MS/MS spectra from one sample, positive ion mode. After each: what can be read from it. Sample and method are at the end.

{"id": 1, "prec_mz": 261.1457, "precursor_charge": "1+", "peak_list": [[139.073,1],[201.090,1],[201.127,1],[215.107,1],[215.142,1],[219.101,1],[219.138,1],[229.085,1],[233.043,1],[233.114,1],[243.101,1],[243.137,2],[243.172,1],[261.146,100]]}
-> Tentative composition C14H22NaO3+. RT = 6.6 min

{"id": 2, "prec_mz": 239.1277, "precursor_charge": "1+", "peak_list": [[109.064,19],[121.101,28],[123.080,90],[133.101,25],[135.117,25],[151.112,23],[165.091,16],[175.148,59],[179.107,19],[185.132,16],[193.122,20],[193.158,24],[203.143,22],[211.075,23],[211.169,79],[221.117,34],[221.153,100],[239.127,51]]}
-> Likely formula C13H18O4 ([M+H]+, ion C13H19O4+). Estimated probability 0.83. RT = 6.7 min.
Assigned peaks: 109.064 C7H9O+; 121.101 C9H13+; 123.080 C8H11O+; 133.101 C10H13+; 135.117 C10H15+; 151.112 C10H15O+ (loss of C3H4O3); 165.091 C10H13O2+ (loss of C3H6O2); 179.107 C11H15O2+ (loss of C2H4O2); 193.122 C12H17O2+ (loss of CH2O2); 221.117 C13H17O3+ (loss of H2O); 239.127 C13H19O4+ (precursor)

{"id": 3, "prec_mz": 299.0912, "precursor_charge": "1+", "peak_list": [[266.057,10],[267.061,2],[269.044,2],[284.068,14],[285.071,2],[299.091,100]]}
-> Likely 5-hydroxy-6,7-dimethoxyflavone, COc1cc2oc(-c3ccccc3)cc(=O)c2c(O)c1OC or a close isomer (C17H14O5, [M+H]+). Estimated probability 0.72. RT = 6.7 min.
Candidates for C17H14O5 [M+H]+, with the chance of each: 5-hydroxy-6,7-dimethoxyflavone, COc1cc2oc(-c3ccccc3)cc(=O)c2c(O)c1OC: 0.27; none of these: 0.73
Assigned peaks: 266.057 C16H10O4+•; 269.044 C15H9O5+ (loss of C2H6); 284.068 C16H12O5+•; 299.091 C17H15O5+ (precursor)

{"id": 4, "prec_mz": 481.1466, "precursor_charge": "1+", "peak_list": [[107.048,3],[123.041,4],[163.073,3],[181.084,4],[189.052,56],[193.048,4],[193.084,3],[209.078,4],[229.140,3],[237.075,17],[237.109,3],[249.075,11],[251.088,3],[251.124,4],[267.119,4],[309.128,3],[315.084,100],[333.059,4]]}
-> Likely formula C24H26O9 ([M+Na]+, ion C24H26NaO9+). Estimated probability 0.90. RT = 6.9 min.
Candidates for C24H26O9 [M+Na]+, with the chance of each: COc1cc(C(C)=O)ccc1OC1OC(COC(=O)C=Cc2ccccc2)C(O)C(O)C1O: 0.11; none of these: 0.89
Assigned peaks: 123.041 C5H8NaO2+; 189.052 C9H10NaO3+; 237.075 C12H13O5+; 249.075 C13H13O5+; 267.119 C12H20NaO5+; 315.084 C15H16NaO6+; 333.059 C14H14NaO8+

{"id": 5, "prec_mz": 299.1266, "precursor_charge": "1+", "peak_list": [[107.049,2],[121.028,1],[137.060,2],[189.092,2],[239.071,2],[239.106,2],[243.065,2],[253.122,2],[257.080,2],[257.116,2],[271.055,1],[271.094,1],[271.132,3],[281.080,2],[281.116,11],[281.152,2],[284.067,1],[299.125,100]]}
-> Neutral losses: H2O to 281.116, CO to 271.132, C3H6 to 257.080, CH2O2 to 253.122. Tentative formulas, best first: C18H19O4+ (score 0.76, explains 61%); C13H20ClN4O2+ (score 0.18, explains 63%). If right, neutral C18H18O4, [M+H]+. Assuming C18H19O4+: assigned ions: 281.116 C18H17O3+, 271.132 C17H19O3+, 257.080 C15H13O4+, 253.122 C17H17O2+, 243.065 C14H11O4+, 239.106 C16H15O2+, 239.071 C15H11O3+, 137.060 C8H9O2+, 121.028 C7H5O2+, 107.049 C7H7O+. RT = 7.0 min

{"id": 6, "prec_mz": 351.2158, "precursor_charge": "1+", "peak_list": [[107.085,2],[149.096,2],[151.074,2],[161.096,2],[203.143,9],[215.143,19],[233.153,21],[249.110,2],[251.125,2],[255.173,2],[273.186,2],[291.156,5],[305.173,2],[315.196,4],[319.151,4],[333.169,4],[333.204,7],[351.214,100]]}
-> Likely formula C20H30O5 ([M+H]+, ion C20H31O5+). Estimated probability 0.90. RT = 7.0 min.
Assigned peaks: 107.085 C8H11+; 149.096 C10H13O+; 151.074 C9H11O2+; 161.096 C11H13O+; 203.143 C14H19O+; 215.143 C15H19O+; 233.153 C15H21O2+; 315.196 C20H27O3+ (loss of 2 H2O); 351.214 C20H31O5+ (precursor)

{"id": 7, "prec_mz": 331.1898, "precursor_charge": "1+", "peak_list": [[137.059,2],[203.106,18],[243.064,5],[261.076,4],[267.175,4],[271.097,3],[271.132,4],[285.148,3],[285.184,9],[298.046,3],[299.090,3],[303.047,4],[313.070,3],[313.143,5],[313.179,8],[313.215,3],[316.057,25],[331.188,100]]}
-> Composition C20H27O4+; not identified further. RT = 7.1 min

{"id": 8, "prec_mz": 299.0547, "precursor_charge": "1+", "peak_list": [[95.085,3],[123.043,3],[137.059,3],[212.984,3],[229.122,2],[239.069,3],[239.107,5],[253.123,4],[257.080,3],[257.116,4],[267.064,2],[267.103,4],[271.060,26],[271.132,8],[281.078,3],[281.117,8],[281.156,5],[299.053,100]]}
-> Neutral losses: CO to 271.060. Small ions: 95.085 C7H11+. RT = 7.2 min

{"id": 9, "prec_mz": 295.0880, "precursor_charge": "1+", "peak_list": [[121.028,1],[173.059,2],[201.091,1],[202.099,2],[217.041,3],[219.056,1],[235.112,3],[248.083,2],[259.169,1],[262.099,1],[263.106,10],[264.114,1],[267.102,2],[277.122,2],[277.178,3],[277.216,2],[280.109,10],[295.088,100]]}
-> Neutral losses: C6H6 to 217.041. RT = 7.3 min

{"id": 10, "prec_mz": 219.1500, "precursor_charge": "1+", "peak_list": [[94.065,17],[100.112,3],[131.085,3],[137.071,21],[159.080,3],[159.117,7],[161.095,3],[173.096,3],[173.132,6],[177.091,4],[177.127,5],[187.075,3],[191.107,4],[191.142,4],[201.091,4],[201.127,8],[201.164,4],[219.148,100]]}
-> Small ions: 173.132 C13H17+, 161.095 C11H13O+, 159.117 C12H15+, 137.071 C7H9N2O+, 131.085 C10H11+, 100.112 C6H14N+, 94.065 C6H8N+. RT = 7.3 min

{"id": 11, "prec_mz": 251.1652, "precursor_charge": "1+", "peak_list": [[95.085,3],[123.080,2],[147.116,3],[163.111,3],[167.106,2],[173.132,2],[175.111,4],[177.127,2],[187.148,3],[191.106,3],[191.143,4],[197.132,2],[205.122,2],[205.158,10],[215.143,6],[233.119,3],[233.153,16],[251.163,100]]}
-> Small ions: 173.132 C13H17+, 167.106 C10H15O2+, 163.111 C11H15O+, 147.116 C11H15+, 123.080 C8H11O+, 95.085 C7H11+. RT = 7.3 min

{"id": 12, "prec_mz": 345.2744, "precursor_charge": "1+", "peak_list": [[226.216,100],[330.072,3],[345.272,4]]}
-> Likely formula C18H36N2O4 ([M+H]+, ion C18H37N2O4+). Likely class: Carboxylic acids and derivatives. Estimated probability 0.89. RT = 7.3 min.
Candidates for C18H36N2O4 [M+H]+, with the chance of each: CCCCCCCCCCCC(=O)NCCN(CCO)CC(=O)O: 0.41; none of these: 0.59
Assigned peaks: 226.216 C14H28NO+; 345.272 C18H37N2O4+ (precursor)

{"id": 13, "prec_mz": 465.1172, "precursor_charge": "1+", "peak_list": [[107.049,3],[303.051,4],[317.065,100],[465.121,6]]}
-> Likely formula C25H20O9 ([M+H]+, ion C25H21O9+). Estimated probability 0.78. RT = 7.4 min.
Assigned peaks: 317.065 C16H13O7+; 465.121 C25H21O9+ (precursor)

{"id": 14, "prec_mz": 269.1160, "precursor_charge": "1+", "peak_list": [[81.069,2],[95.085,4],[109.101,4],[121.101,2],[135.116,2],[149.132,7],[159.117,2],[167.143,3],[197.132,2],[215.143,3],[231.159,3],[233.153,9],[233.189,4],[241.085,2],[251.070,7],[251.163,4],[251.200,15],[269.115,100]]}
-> Neutral losses: C2H4 to 241.085. Small ions: 159.117 C12H15+, 149.132 C11H17+, 135.116 C10H15+, 121.101 C9H13+, 109.101 C8H13+, 95.085 C7H11+, 81.069 C6H9+. RT = 7.4 min

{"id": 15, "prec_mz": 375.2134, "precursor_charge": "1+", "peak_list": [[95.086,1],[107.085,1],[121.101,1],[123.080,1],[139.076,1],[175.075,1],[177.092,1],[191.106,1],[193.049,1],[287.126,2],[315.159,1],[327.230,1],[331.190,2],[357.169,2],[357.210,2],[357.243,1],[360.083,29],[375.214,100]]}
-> Tentative composition C20H32NaO5+. RT = 7.4 min

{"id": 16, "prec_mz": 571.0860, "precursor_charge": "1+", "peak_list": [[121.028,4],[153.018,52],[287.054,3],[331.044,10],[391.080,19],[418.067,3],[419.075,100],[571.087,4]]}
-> Tentatively O=C1c2c(O)cc(O)cc2OC12Oc1cc(O)c3c(=O)c(O)c(-c4ccc(O)cc4)oc3c1C2(O)c1ccc(O)cc1 or a related isomer (C30H18O12, [M+H]+). Estimated probability 0.52. RT = 7.4 min.
Candidates for C30H18O12 [M+H]+, with the chance of each: O=C1c2c(O)cc(O)cc2OC2(c3ccc(O)cc3)Oc3cc(O)c4c(=O)c(O)c(-c5ccc(O)cc5)oc4c3C12O: 0.26; O=C1c2c(O)cc(O)cc2OC12c1c(cc(O)c3c(=O)c(O)c(-c4ccc(O)cc4)oc13)OC2(O)c1ccc(O)cc1: 0.08; O=C1c2c(O)cc(O)cc2OC12Oc1cc(O)c3c(=O)c(O)c(-c4ccc(O)cc4)oc3c1C2(O)c1ccc(O)cc1: 0.07; O=C1c2c(O)cc(O)cc2OC2(c3ccc(O)cc3)Oc3cc4oc(-c5ccc(O)cc5)c(O)c(=O)c4c(O)c3C12O: 0.06; O=C1c2c(O)cc(O)cc2OC2(c3ccc(O)cc3)c3c(cc(O)c4c(=O)c(O)c(-c5ccc(O)cc5)oc34)OC12O: 0.04; none of these: 0.49
Assigned peaks: 121.028 C7H5O2+; 153.018 C7H5O4+; 331.044 C16H11O8+; 391.080 C22H15O7+; 419.075 C23H15O8+; 571.087 C30H19O12+ (precursor)

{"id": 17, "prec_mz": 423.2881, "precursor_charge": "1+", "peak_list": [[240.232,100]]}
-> Likely CCCCCCCCCCCC(=O)NCCC[N+](C)(C)CC(O)CS(=O)(=O)[O-] or a close isomer (C20H42N2O5S, [M+H]+). Likely class: Fatty Acyls. Estimated probability 0.76. RT = 7.5 min.
Candidates for C20H42N2O5S [M+H]+, with the chance of each: CCCCCCCCCCCC(=O)NCCC[N+](C)(C)CC(O)CS(=O)(=O)[O-]: 0.76; none of these: 0.24
Assigned peaks: 240.232 C15H30NO+

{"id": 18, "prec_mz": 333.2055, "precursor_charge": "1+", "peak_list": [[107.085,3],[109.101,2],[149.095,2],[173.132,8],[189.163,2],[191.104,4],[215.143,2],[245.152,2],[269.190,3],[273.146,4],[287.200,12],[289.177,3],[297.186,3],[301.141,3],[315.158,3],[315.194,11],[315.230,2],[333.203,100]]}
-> Neutral losses: H2O to 315.194, CH2O2 to 287.200, CH2O2 + H2O to 269.190. Small ions: 173.132 C13H17+, 109.101 C8H13+. RT = 7.6 min

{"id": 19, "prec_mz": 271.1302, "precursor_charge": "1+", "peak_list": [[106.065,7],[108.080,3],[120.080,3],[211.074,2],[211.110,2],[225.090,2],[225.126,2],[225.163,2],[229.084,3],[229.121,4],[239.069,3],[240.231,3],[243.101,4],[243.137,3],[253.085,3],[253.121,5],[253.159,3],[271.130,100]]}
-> Neutral losses: C3H6 to 229.084, C2H4O2 to 211.110. Small ions: 120.080 C8H10N+, 108.080 C7H10N+, 106.065 C7H8N+. Possible markers: 120.080 (phenylalanine immonium). RT = 7.6 min

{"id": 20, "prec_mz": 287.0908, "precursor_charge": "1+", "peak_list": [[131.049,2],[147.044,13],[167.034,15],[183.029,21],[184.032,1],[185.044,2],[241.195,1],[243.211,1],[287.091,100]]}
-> [M+H]+ of C16H14O5; best candidate, uncertain: Sakuranetin, COc1cc(O)c2c(c1)OC(c1ccc(O)cc1)CC2=O. Likely class: Flavonoids. Estimated probability 0.67. RT = 7.6 min.
Candidates for C16H14O5 [M+H]+, with the chance of each: Sakuranetin, COc1cc(O)c2c(c1)OC(c1ccc(O)cc1)CC2=O: 0.67; none of these: 0.33
Assigned peaks: 131.049 C9H7O+; 147.044 C9H7O2+; 167.034 C8H7O4+; 183.029 C8H7O5+; 185.044 C8H9O5+; 287.091 C16H15O5+ (precursor)

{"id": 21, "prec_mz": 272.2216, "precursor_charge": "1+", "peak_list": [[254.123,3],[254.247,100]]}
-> Tentative composition C15H30NO3+. RT = 7.7 min

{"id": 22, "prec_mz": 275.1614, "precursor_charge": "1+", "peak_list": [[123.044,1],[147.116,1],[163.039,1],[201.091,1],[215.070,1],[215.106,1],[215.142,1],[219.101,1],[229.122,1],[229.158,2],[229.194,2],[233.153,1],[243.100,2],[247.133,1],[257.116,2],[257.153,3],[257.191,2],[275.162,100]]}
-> Composition C15H24NaO3+; not identified further. This ion alone may not settle the call. RT = 7.7 min

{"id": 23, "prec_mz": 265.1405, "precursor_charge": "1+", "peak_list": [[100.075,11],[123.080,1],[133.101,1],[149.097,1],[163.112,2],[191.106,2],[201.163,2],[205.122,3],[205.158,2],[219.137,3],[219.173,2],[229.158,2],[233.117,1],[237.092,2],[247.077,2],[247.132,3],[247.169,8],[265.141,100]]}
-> Tentative composition C13H22NaO4+. A better scan would help confirm this. RT = 7.7 min

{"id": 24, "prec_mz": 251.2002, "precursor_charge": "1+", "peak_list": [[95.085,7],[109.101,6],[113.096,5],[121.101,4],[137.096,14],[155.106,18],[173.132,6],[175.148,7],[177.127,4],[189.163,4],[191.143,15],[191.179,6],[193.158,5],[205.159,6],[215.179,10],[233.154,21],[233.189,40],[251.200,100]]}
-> Likely formula C16H26O2 ([M+H]+, ion C16H27O2+). Estimated probability 0.76. RT = 7.8 min.
Assigned peaks: 95.085 C7H11+; 109.101 C8H13+; 113.096 C7H13O+; 121.101 C9H13+; 137.096 C9H13O+; 155.106 C9H15O2+ (loss of C7H12); 173.132 C13H17+ (loss of C3H10O2); 175.148 C13H19+ (loss of C3H8O2); 177.127 C12H17O+ (loss of C4H10O); 189.163 C14H21+ (loss of C2H6O2); 191.143 C13H19O+ (loss of C3H8O); 191.179 C14H23+ (loss of C2H4O2); 193.158 C13H21O+ (loss of C3H6O); 205.159 C14H21O+ (loss of C2H6O); 215.179 C16H23+ (loss of 2 H2O); 233.189 C16H25O+ (loss of H2O); 251.200 C16H27O2+ (precursor)

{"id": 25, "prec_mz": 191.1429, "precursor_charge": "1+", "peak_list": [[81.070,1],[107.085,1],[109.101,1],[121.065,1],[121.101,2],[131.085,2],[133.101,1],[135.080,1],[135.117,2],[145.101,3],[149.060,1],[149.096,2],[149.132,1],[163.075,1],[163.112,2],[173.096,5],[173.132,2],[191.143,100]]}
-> Composition C13H19O+; not identified further. Estimated probability 0.99. RT = 8.1 min.
Assigned peaks: 81.070 C6H9+; 107.085 C8H11+ (loss of C5H8O); 109.101 C8H13+ (loss of C5H6O); 121.065 C8H9O+ (loss of C5H10); 121.101 C9H13+ (loss of C4H6O); 131.085 C10H11+ (loss of C3H8O); 133.101 C10H13+ (loss of C3H6O); 135.080 C9H11O+ (loss of C4H8); 135.117 C10H15+ (loss of C3H4O); 145.101 C11H13+ (loss of C2H6O); 149.096 C10H13O+ (loss of C3H6); 149.132 C11H17+ (loss of C2H2O); 163.112 C11H15O+ (loss of C2H4); 173.132 C13H17+ (loss of H2O); 191.143 C13H19O+ (precursor)

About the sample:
Source given for the study: environmental samples
Acquired on: LTQ Orbitrap Elite
Method: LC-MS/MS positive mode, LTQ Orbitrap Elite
Latitude and longitude as deposited: 32.87 N, 117.25 W
Material: aerosol
Setting: coastal air
Data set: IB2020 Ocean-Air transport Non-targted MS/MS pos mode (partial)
